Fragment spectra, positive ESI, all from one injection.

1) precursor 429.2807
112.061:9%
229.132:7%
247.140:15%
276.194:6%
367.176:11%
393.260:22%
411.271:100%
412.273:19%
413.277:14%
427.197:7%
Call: Precursor loses H2O to 411.271, 2 H2O to 393.260. RT = 3.5 min

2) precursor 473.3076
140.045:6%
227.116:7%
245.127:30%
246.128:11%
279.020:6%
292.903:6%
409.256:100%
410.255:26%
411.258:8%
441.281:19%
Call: Precursor loses CH4O to 441.281. RT = 4.0 min

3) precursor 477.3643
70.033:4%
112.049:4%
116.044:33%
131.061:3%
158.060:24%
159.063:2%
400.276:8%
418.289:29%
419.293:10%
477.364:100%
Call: Precursor loses C3H9N to 418.289. RT = 4.2 min

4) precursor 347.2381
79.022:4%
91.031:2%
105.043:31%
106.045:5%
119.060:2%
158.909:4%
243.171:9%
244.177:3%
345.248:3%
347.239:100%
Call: Ranked ion formulas (unconfirmed): C17H35N2O3S+ (67% of fragment height). RT = 4.2 min

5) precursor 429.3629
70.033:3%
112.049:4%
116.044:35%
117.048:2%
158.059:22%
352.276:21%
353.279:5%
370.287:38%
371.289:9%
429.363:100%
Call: Precursor loses C3H9N to 370.287. RT = 4.3 min

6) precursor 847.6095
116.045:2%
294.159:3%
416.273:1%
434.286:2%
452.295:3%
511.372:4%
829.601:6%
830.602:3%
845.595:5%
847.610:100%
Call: Precursor loses H2O to 829.601. RT = 4.5 min

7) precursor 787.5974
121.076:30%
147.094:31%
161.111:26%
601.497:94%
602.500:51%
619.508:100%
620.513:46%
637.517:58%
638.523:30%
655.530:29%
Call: No annotation. RT = 4.8 min

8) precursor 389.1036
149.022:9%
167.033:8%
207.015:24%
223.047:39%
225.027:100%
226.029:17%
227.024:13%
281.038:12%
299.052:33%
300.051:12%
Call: Ranked ion formulas (unconfirmed): C15H21N2O8S+ (95% of fragment height). RT = 5.6 min

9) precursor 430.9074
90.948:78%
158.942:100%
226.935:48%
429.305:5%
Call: Reads as inorganic or metal-containing ion. RT = 12.1 min

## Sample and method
Species: Cyanobacteria
Acquired on: maXis
Preparation in this study: Extracts and SPE fractions; UltiMate 3000 UPLC, Kinetex 1.7 um C18 column (50x2.1 mm), maXis Impact HD Q-TOF with ESI, Bruker.
Study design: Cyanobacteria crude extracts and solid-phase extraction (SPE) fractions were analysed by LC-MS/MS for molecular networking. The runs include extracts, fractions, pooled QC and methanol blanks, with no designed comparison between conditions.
Method: C18 reversed phase, ESI, maXis Q-TOF
Data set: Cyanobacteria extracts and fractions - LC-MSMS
Keywords: Cyanobacteria
Accession: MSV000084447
